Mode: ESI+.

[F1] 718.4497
327.2032 100
299.2082 81
440.2876 55
228.1333 36 C10H18N3O3+
412.2906 32
227.1756 26 C12H23N2O2+
718.4474 22 C36H60N7O8+ (precursor)
214.1181 21 C9H16N3O3+
328.2052 21
553.3683 18 C27H49N6O6+
199.1800 16 C11H23N2O+
300.2082 16 C20H28O2+•
341.2178 13 C16H29N4O4+
279.1710 13
441.2894 13
554.3774 11 C29H52N3O7+
86.0967 11 C5H12N+
171.1135 10
129.1009 10
525.3772 9
413.2961 9
395.2630 9
Likely formula C36H59N7O8 ([M+H]+, ion C36H60N7O8+). Class: Polypeptides. Confidence 0.89. Observed at 4.7 min.

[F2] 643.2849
643.2834 100 C29H49NaO12P+ (precursor)
283.0186 59 C6H13NaO9P+
463.2232 31
265.0092 24
481.2332 23
176.9917 13 C3H7NaO5P+
464.2243 12
361.2730 11 C23H37O3+
406.1984 11 C22H30O7+•
401.2691 8 C25H37O4+
400.1810 7
203.0511 7
482.2350 7
357.0522 6
402.2671 5
284.0230 5
401.1845 4 C21H31NaO4P+
195.0019 4 C3H9NaO6P+
120.9653 4
383.2589 4
203.1758 3
362.2800 3
Tentatively the lipid LPI 20:4 (C29H49O12P, [M+Na]+). Confidence 0.57. Observed at 6.6 min.

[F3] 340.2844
340.2852 100 C20H38NO3+ (precursor)
114.1284 63 C7H16N+
168.1385 54 C10H18NO+
186.1487 25 C10H20NO2+
212.1631 17 C12H22NO2+
140.1424 12 C9H18N+
169.1422 5
115.1312 5
213.1684 4
322.2781 4
194.1550 4
182.1550 3
200.1639 3 C11H22NO2+
107.0862 3 C8H11+
154.1240 3
141.1450 3
151.1124 3
Best ion formula, uncertain: C20H38NO3+. This scan alone may not settle the call. Confidence 0.78. Observed at 5.1 min.

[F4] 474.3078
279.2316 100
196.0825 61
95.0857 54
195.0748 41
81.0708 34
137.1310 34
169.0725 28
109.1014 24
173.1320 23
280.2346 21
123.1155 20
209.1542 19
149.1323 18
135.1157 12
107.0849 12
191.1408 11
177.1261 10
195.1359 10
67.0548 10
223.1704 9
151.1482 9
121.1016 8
Low-mass fragments fit 173.1320 C13H17+, 151.1482 C11H19+, 149.1323 C11H17+, 109.1014 C8H13+, 107.0849 C8H11+, 95.0857 C7H11+. Observed at 6.5 min.

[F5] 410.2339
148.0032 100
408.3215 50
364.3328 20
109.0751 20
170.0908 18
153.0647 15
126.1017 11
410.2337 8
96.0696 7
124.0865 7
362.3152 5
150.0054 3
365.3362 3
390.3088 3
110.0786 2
Tentatively the lipid FA 18:2 amide of taurine (C20H37NO4S, [M+Na]+). Confidence 0.50. Observed at 6.8 min.

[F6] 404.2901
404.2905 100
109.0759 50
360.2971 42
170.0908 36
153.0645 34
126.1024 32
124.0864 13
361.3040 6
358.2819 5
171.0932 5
Low-mass fragments fit 126.1024 C6H12N3+, 124.0864 C6H10N3+, 109.0759 C6H9N2+. Observed at 6.1 min.

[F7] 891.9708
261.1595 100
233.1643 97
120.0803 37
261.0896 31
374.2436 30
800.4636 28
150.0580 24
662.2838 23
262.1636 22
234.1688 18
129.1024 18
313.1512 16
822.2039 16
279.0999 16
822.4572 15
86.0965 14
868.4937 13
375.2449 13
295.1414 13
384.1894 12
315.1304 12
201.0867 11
Low-mass fragments fit 129.1024 C6H13N2O+, 120.0803 C8H10N+, 86.0965 C5H12N+. Observed at 5.0 min.

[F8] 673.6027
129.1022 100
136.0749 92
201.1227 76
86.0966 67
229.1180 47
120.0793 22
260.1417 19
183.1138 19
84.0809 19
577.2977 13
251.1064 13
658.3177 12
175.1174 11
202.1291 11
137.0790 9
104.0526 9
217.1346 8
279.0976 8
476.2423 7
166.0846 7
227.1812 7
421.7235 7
Low-mass fragments fit 129.1022 C6H13N2O+, 86.0966 C5H12N+, 84.0809 C5H10N+. Observed at 5.2 min.

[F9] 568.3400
184.0733 100 C5H15NO4P+
507.2489 58
508.2542 33
104.1075 29 C5H14NO+
568.3393 15 C30H51NO7P+ (precursor)
566.3232 13
86.0970 12 C5H12N+
146.9814 12
432.2188 10
387.2900 9 C25H39O3+
185.0738 8
124.9996 7 C2H6O4P+
105.1068 6
509.2614 5
550.3304 5
361.2675 4
Likely the lipid LPC 22:6 (C30H50NO7P, [M+H]+). This scan alone may not settle the call. Confidence 0.79. Observed at 6.8 min.

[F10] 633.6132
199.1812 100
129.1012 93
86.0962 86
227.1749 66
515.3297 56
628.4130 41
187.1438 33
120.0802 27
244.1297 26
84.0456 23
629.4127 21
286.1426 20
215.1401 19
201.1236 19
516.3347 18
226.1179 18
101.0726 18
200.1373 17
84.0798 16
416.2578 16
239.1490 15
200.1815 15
Low-mass fragments fit 120.0802 C8H10N+, 86.0962 C5H12N+. Observed at 4.9 min.

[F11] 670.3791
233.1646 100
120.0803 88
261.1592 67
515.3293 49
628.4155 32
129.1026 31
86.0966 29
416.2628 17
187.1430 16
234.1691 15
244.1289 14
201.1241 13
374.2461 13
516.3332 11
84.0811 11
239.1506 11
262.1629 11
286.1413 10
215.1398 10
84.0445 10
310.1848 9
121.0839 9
Low-mass fragments fit 120.0803 C8H10N+, 86.0966 C5H12N+, 84.0811 C5H10N+, 84.0445 C4H6NO+. Observed at 5.0 min.

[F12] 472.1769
385.1321 100
430.1263 38
429.1225 35
386.1343 17
341.1450 14 C20H23NO2S+•
431.1344 10
387.1288 9
428.1885 8
313.1105 7 C15H21O5S+
382.1810 7 C21H29NNaO2S+ (loss of C2H2O4)
426.1825 5
410.1798 5
294.2438 4
384.1217 4 C19H23NNaO4S+ (loss of C4H8O2)
472.1779 4 C23H31NNaO6S+ (precursor)
Best ion formula, uncertain: C23H31NNaO6S+. This ion alone may not settle the call. Confidence 0.73. Observed at 5.9 min.

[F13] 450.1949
362.1418 100 C19H24NO4S+ (loss of C4H8O2)
266.0478 67 C12H12NO4S+
290.1206 62 C16H20NO2S+
292.0636 42 C14H14NO4S+
280.0635 38 C13H14NO4S+
408.1475 35 C20H26NO6S+ (loss of C3H6)
336.1267 30 C17H22NO4S+
363.1459 21
240.0321 21 C10H10NO4S+
361.1357 12
291.1235 12
344.1322 12
316.1365 12 C18H22NO2S+
293.0682 9
409.1521 8
292.1020 8
267.0509 7
390.1385 7
318.1163 6 C17H20NO3S+
220.0430 5 C11H10NO2S+
273.0964 5
364.1407 5
Best ion formula, uncertain: C23H32NO6S+. Confidence 0.75. Observed at 5.9 min.

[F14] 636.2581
177.0325 100
179.0477 62 C5H11N2O3S+
308.0908 62
283.1694 34 C19H23O2+
285.1844 26 C19H25O2+
306.0750 23
592.2697 21 C29H42N3O8S+ (loss of CO2)
636.2584 20 C30H42N3O10S+ (precursor)
233.0577 18
130.0503 17 C5H8NO3+
162.0212 15 C5H8NO3S+
561.2286 13 C27H35N3O10+•
288.0645 13
317.1584 13 C15H25O7+
231.0412 12
284.1722 8
517.2360 8 C27H37N2O6S+
131.0434 7
309.0927 7
315.1419 7
286.1884 6
145.0607 6 C5H9N2O3+
Best ion formula, uncertain: C30H42N3O10S+. Class: Carboxylic acids and derivatives. Confidence 0.69. Observed at 4.9 min.

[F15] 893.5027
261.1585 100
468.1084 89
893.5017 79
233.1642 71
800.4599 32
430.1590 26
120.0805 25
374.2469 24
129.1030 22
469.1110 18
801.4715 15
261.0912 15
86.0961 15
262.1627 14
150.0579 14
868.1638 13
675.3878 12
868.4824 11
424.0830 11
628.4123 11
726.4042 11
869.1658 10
Low-mass fragments fit 120.0805 C8H10N+, 86.0961 C5H12N+. Observed at 5.1 min.

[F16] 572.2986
184.0730 100 C5H15NO4P+
387.2888 83 C25H39O3+
570.3550 34
388.2931 22
104.1070 22 C5H14NO+
173.0209 20 C3H10O6P+
98.9837 18 H4O4P+
155.0099 12 C3H8O5P+
88.0397 11 C3H6NO2+
313.2524 10 C22H33O+
400.2867 10
131.0852 10 C10H11+
119.0852 9 C9H11+
295.2402 7
133.1007 7 C10H13+
106.0495 7 C3H8NO3+
107.0845 6 C8H11+
159.1178 6
171.1161 6 C13H15+
145.0994 6
185.0769 6
135.1147 6
Tentatively the lipid LPS 22:5 (C28H46NO9P, [M+H]+). Confidence 0.55. Observed at 7.0 min.

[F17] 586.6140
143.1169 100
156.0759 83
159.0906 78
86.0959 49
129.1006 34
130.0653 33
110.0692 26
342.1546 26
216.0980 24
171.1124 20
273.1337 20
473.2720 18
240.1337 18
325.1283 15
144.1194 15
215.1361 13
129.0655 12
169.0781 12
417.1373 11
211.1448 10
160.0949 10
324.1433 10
Low-mass fragments fit 171.1124 C8H15N2O2+, 156.0759 C6H10N3O2+, 130.0653 C9H8N+, 129.0655 C5H9N2O2+, 86.0959 C5H12N+. Observed at 4.5 min.

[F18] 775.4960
126.0217 100 C2H8NO3S+
388.2512 32 C20H38NO4S+
263.2362 21 C18H31O+
245.2253 9 C18H29+
389.2533 6
264.2379 5
128.0181 3
390.2534 3
147.1145 3
81.0700 3
109.1001 3
127.0240 3
123.1164 2
95.0844 2
133.0981 2
161.1321 2
Tentatively the lipid FA 18:2 amide of taurine (C20H37NO4S, [2M+H]+). This ion alone may not settle the call. Confidence 0.66. Observed at 6.8 min.

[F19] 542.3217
184.0728 100
104.1066 25 C5H14NO+
483.2482 20 C23H41NaO7P+ (loss of C3H9N)
124.9990 7
484.2495 5
526.3282 5
185.0759 4
146.9815 4
86.0970 4
258.1101 4
337.2748 3
542.3207 3 C26H50NNaO7P+ (precursor)
Best ion formula, uncertain: C26H50NNaO7P+. Class: Glycerophospholipids. Confidence 0.87. Observed at 6.8 min.

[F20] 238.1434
178.1225 100 C11H16NO+ (loss of C2H4O2)
136.1114 22 C9H14N+
148.0754 20 C9H10NO+ (loss of C4H10O2)
109.0649 12 C7H9O+
179.1261 11
238.1441 9 C13H20NO3+ (precursor)
119.0853 6 C9H11+
150.1259 6
121.0883 4
108.0801 3
137.0959 3
162.0907 3
149.0809 3
107.0756 2
Likely formula C13H19NO3 ([M+H]+, ion C13H20NO3+). Confidence 0.89. Observed at 5.4 min.

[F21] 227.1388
97.0282 100 C5H5O2+
157.0602 76 C6H9N2O3+ (loss of C5H10)
114.0550 32 C5H8NO2+
129.0643 15
98.0334 6
86.0583 4
158.0646 4
132.0666 4
Tentatively pentobarbital, CCCC(C)C1(CC)C(=O)NC(=O)NC1=O (C11H18N2O3, [M+H]+). Class: Azolidines. Confidence 0.58. Observed at 4.7 min.
Ranked candidates for C11H18N2O3 [M+H]+: 0.58 pentobarbital, CCCC(C)C1(CC)C(=O)NC(=O)NC1=O; 0.06 5-ethyl-5-pentan-3-yl-1,3-diazinane-2,4,6-trione, CCC(CC)C1(CC)C(=O)NC(=O)NC1=O; 0.06 Amobarbital, CCC1(CCC(C)C)C(=O)N=C(O)NC1=O; 0.05 5-ethyl-1-pentan-2-yl-1,3-diazinane-2,4,6-trione, CCCC(C)N1C(=O)NC(=O)C(CC)C1=O; 0.25 not listed

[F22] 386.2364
126.0212 100 C2H8NO3S+
261.2209 45 C18H29O+
107.0848 17 C8H11+
149.1315 15 C11H17+
95.0847 12 C7H11+
121.1009 12 C9H13+
109.1008 12 C8H13+
108.0112 11 C2H6NO2S+
81.0690 11 C6H9+
135.1163 10 C10H15+
93.0692 9 C7H9+
105.0695 8 C8H9+
131.0859 8 C10H11+
133.1000 7 C10H13+
173.1320 7 C13H17+
161.1310 7
147.1143 6
145.0991 5
159.1153 5
163.1493 5
187.1497 5
262.2248 5
Tentatively the lipid FA 18:3 amide of taurine (C20H35NO4S, [M+H]+). Confidence 0.80. Observed at 6.5 min.

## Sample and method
Source given for the study: food metagenome
MS platform: maXis
Preparation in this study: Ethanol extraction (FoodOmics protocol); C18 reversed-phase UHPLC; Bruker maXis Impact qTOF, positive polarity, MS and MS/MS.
Material: turkey
Method: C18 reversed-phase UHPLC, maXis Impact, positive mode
Extract: ethanol
Dataset: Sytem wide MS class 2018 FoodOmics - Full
